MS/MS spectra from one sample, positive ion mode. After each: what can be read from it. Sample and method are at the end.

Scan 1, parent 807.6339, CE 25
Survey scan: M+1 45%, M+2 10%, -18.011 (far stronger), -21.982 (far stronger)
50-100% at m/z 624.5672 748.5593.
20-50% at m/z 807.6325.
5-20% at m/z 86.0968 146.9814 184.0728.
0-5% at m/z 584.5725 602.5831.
Ion formula C45H89N2NaO6P+; adduct and structure open. tR 710 s.

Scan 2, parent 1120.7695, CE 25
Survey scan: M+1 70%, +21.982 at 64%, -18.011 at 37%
50-100% at m/z 264.2679 [C18H34N+] 616.6010.
20-50% at m/z 250.2524 [C17H32N+].
5-20% at m/z 598.5906 282.2786 [C18H36NO+] 1102.7578 252.2680 [C17H34N+] 940.7040.
0-5% at m/z 778.6537 586.5906 268.2627 600.6060 238.2527 352.3573 145.0489 85.0286.
C59H110NO18+; most likely C59H109NO18 as [M+H]+. No structure assigned. Likely class: Sphingolipids. Confidence 0.94. tR 710 s.
Candidates for C59H109NO18 [M+H]+, with the chance of each: CCCCCCCCC=CCCCCCCCCCCCCC(=O)NC(COC1OC(CO)C(OC2OC(CO)C(OC3OC(CO)C(O)C(O)C3O)C(O)C2O)C(O)C1O)C(O)C=CCCCCCCCCCCCCC (in silico), p=7% | CCCCCCCCC=CCCCCCCCCCCCCCC(=O)NC(COC1OC(CO)C(OC2OC(CO)C(OC3OC(CO)C(O)C(O)C3O)C(O)C2O)C(O)C1O)C(O)C=CCCCCCCCCCCCC (in silico), p=5% | other, p=88%

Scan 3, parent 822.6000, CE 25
50-100% at m/z 184.0728 [C5H15NO4P+].
5-20% at m/z 681.5798.
0-5% at m/z 86.0967 124.9996.
Ion formula probably C47H85NO8P+. Likely class: Glycerophospholipids. Confidence 0.90. The spectrum may be mixed. tR 710 s.

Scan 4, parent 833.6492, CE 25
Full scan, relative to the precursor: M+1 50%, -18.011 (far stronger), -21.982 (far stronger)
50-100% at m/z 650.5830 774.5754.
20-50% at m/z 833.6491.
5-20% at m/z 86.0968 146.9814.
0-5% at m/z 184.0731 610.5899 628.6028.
Ion formula C47H91N2NaO6P+; adduct and structure open. tR 711 s.

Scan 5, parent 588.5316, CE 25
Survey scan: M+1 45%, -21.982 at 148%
50-100% at m/z 588.5308 [C36H71NNaO3+ (precursor)].
0-5% at m/z 95.0859 [C7H11+] 81.0702 [C6H9+] 279.2679 [C19H35O+] 121.1015 [C9H13+] 280.2714 109.1012 [C8H13+].
Tentatively the lipid Cer 36:1;O2 (C36H71NO3, [M+Na]+). Another ion of the same compound would help confirm this. Confidence 0.67. tR 712 s.

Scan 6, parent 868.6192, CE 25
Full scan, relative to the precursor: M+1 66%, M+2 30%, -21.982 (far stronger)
50-100% at m/z 809.5435.
20-50% at m/z 146.9815 [C2H5NaO4P+] 868.6162 [C50H88NNaO7P+ (precursor)] 685.5518.
5-20% at m/z 86.0968 [C5H12N+] 335.3301 [C23H43O+] 184.0732.
0-5% at m/z 663.5706 810.5967 81.0702 95.0859 207.9982 97.1014 83.0859 727.5597 683.5959 121.1010 97.0650.
Ion formula probably C50H88NNaO7P+. Another ion of the same compound would help confirm this. Confidence 0.84. tR 713 s.

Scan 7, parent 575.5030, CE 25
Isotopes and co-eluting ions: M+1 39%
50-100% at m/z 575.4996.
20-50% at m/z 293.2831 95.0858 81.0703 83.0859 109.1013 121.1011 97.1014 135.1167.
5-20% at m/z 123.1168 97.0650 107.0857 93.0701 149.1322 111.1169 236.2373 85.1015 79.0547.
Low-mass fragments fit 149.1322 C11H17+, 135.1167 C10H15+, 123.1168 C9H15+, 121.1011 C9H13+, 111.1169 C8H15+, 109.1013 C8H13+, 107.0857 C8H11+, 97.1014 C7H13+, 97.0650 C6H9O+, 95.0858 C7H11+, 93.0701 C7H9+, 85.1015 C6H13+, 83.0859 C6H11+, 81.0703 C6H9+, 79.0547 C6H7+. tR 713 s.

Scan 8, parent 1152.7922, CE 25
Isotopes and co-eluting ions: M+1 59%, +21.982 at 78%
50-100% at m/z 648.6273 666.6383 [C42H84NO4+].
5-20% at m/z 282.2785 [C18H36NO+] 300.2890 [C18H38NO2+] 630.6169 264.2679 [C18H34N+] 318.2998 [C18H40NO3+].
0-5% at m/z 184.0730 265.2522 408.3839 349.3463 280.2628 366.3737 612.6003.
Ion formula probably C60H114NO19+. Likely class: Sphingolipids. Confidence 0.77. tR 713 s.

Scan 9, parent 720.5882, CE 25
50-100% at m/z 184.0729 [C5H15NO4P+] 579.5332.
5-20% at m/z 720.5910 [C40H83NO7P+ (precursor)].
0-5% at m/z 95.0857 239.2364 97.1014 85.1016 109.1013 86.0967 83.0859 123.1168 185.0766 81.0703 267.2681 282.2791 111.1166 341.3022 124.9998.
C40H83NO7P+; most likely C40H82NO7P as [M+H]+. No structure assigned. Likely class: Glycerophospholipids. Confidence 0.82. The spectrum may be mixed. tR 714 s.

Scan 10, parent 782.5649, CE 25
50-100% at m/z 723.5266 146.9815 [C2H5NaO4P+].
20-50% at m/z 599.5029 86.0968 [C5H12N+] 577.5549.
5-20% at m/z 184.0729 85.1015 [C6H13+].
0-5% at m/z 99.1170 83.0858 97.1016 113.1327 109.1015 467.2547 95.0856 81.0700 441.2383 641.5424.
Ion formula probably C42H82NNaO8P+. Likely class: Glycerophospholipids. Confidence 0.76. The spectrum may be mixed. tR 714 s.

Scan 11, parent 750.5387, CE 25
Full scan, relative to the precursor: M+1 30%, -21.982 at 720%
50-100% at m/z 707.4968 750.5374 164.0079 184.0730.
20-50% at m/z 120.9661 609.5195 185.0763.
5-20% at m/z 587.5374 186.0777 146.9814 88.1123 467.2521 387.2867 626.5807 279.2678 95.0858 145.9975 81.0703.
Ion formula C41H78NNaO7P+; adduct and structure open. A better scan would help confirm this. tR 714 s.

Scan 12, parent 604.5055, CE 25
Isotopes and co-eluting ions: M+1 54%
50-100% at m/z 95.0857 [C7H11+] 81.0702 [C6H9+] 264.2682 [C18H34N+] 83.0858 [C6H11+] 109.1014 [C8H13+] 265.2508.
20-50% at m/z 121.1009 [C9H13+] 97.1014 [C7H13+] 135.1166 [C10H15+] 586.5808 266.2556 111.1158 123.1159 149.1304 107.0847 [C8H11+] 263.2566.
5-20% at m/z 282.2759 96.0890.
Tentatively the lipid Cer 36:1;O2 (C36H71NO3, [M+K]+). Another ion of the same compound would help confirm this. Confidence 0.67. tR 715 s.

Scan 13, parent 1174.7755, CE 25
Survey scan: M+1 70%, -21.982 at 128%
50-100% at m/z 1174.7770 [C60H113NNaO19+ (precursor)].
5-20% at m/z 1012.7246 [C54H103NNaO14+].
0-5% at m/z 184.0730 [C10H11NNaO+] 527.1553.
C60H113NNaO19+; most likely C60H113NO19 as [M+Na]+. No structure assigned. Another ion of the same compound would help confirm this. Confidence 0.72. tR 715 s.

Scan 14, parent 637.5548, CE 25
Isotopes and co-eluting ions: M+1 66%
50-100% at m/z 307.2989 [C21H39O+].
20-50% at m/z 95.0858 [C7H11+] 81.0703 [C6H9+] 97.0650 [C6H9O+] 121.1011 [C9H13+] 637.5513 [C43H73O3+ (precursor)] 93.0701 [C7H9+] 135.1166 [C10H15+] 109.1012 [C8H13+] 83.0859 [C6H11+] 97.1014 [C7H13+] 107.0856 [C8H11+].
5-20% at m/z 79.0547 [C6H7+] 91.0545 [C7H7+] 602.5197 119.0855 [C9H11+] 149.1324 [C11H17+] 105.0701 [C8H9+].
Ion formula probably C43H73O3+. tR 715 s.

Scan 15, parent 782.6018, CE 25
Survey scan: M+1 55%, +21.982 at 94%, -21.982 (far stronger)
50-100% at m/z 723.5251 782.5915 146.9815 [C2H5NaO4P+].
20-50% at m/z 599.5003 86.0968 [C5H12N+] 184.0729 577.5529 [C36H74NaO3+].
5-20% at m/z 85.1015 [C6H13+].
0-5% at m/z 99.1169 83.0858 95.0856 81.0703 264.2684 467.2535 109.1012 97.1012 265.2521 127.1476.
Ion formula probably C43H86NNaO7P+. Likely class: Glycerophospholipids. Confidence 0.76. tR 716 s.

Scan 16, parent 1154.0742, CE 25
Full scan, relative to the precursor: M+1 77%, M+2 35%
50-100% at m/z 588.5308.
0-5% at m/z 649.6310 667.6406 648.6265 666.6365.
Ion formula C72H142N2NaO6+; adduct and structure open. Another ion of the same compound would help confirm this. Much of the strong signal is not assigned to this ion. tR 716 s.

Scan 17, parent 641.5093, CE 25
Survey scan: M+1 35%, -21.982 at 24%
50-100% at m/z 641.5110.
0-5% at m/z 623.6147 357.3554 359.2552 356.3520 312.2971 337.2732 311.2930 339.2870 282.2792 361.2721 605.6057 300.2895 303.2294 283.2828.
Ion formula C39H70NaO5+; adduct and structure open. Another ion of the same compound would help confirm this. tR 717 s.

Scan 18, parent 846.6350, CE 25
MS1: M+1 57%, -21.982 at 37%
50-100% at m/z 184.0728.
0-5% at m/z 846.6355 [C48H90NNaO7P+ (precursor)] 86.0968 [C5H12N+] 124.9998 550.3274.
Ion formula probably C48H90NNaO7P+. Likely class: Glycerophospholipids. Another ion of the same compound would help confirm this. Confidence 0.87. tR 718 s.

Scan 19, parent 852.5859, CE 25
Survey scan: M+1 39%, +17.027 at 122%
50-100% at m/z 184.0728.
5-20% at m/z 793.5116 162.9553 [C2H5KO4P+] 86.0967 [C5H12N+].
0-5% at m/z 185.0764 468.2155 806.4955 186.0774 466.1998 441.2364 443.2523 124.9997 763.4553 247.9602 229.9500.
Likely the lipid PC 38:2 (C46H88NO8P, [M+K]+). Another ion of the same compound would help confirm this. Confidence 0.83. tR 718 s.

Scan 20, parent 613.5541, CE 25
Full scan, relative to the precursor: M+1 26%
50-100% at m/z 307.2986 95.0858 [C7H11+] 81.0703 [C6H9+].
20-50% at m/z 121.1011 [C9H13+] 109.1012 [C8H13+] 93.0701 [C7H9+] 83.0859 [C6H11+] 135.1166 [C10H15+] 97.0649 [C6H9O+] 613.5498 [C41H73O3+ (precursor)] 107.0856 [C8H11+] 97.1014 [C7H13+] 79.0546 [C6H7+] 264.2681.
5-20% at m/z 265.2719 279.2671 123.1167 [C9H15+] 149.1322 [C11H17+].
Ion formula C41H73O3+; adduct and structure open. Another ion of the same compound would help confirm this. Confidence 0.92. tR 718 s.

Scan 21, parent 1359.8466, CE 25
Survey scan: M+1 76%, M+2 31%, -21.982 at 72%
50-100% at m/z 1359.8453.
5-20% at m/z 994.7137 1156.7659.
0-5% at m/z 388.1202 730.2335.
C68H124N2NaO23+; most likely C68H124N2O23 as [M+Na]+. No structure assigned. Confidence 0.72. tR 719 s.

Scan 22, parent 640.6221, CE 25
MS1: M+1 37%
50-100% at m/z 640.6271 [C40H82NO4+ (precursor)].
5-20% at m/z 356.3515 [C22H46NO2+] 311.2936.
0-5% at m/z 384.3824 283.2626 [C18H35O2+] 578.5858 [C38H76NO2+] 622.6127 [C40H80NO3+] 264.2677 374.3615 95.0860 292.3010.
Ion formula probably C40H82NO4+. Confidence 0.60. tR 721 s.

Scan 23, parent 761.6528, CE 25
50-100% at m/z 184.0728 [C5H15NO4P+].
5-20% at m/z 185.0764.
0-5% at m/z 86.0968 124.9998.
C43H90N2O6P+; most likely C43H89N2O6P as [M+H]+. No structure assigned. Confidence 0.88. The spectrum may be mixed. tR 721 s.

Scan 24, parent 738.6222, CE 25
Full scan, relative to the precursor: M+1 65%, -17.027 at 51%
50-100% at m/z 264.2679 [C18H34N+].
5-20% at m/z 236.2368 [C16H30N+] 558.5598 [C38H72NO+] 252.2681 [C17H34N+] 282.2786 [C18H36NO+] 576.5707 [C38H74NO2+] 560.5753 [C38H74NO+].
0-5% at m/z 695.4976 164.0080 292.2993 312.3255 546.5594 120.9661 95.0858 444.3306 224.2364 575.5394 254.2479.
Likely the lipid HexCer 38:1;O2 (C44H85NO8, [M+H-H2O]+). Confidence 0.81. tR 721 s.

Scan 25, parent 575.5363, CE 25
50-100% at m/z 95.0858 [C7H11+] 293.2831 262.2524 81.0703 [C6H9+] 263.2563 121.1011 [C9H13+] 83.0859 [C6H11+] 135.1166 [C10H15+] 109.1013 [C8H13+] 97.1014 [C7H13+].
20-50% at m/z 97.0650 [C6H9O+] 93.0701 [C7H9+] 107.0856 [C8H11+] 279.2673 123.1168 [C9H15+] 149.1324 [C11H17+] 79.0547 [C6H7+] 111.1169 [C8H15+].
Ion formula probably C38H71O3+. Confidence 0.52. The spectrum may be mixed. tR 722 s.

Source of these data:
Organism: Homo sapiens
MS platform: ABI Sciex 6600 TripleTOF
Study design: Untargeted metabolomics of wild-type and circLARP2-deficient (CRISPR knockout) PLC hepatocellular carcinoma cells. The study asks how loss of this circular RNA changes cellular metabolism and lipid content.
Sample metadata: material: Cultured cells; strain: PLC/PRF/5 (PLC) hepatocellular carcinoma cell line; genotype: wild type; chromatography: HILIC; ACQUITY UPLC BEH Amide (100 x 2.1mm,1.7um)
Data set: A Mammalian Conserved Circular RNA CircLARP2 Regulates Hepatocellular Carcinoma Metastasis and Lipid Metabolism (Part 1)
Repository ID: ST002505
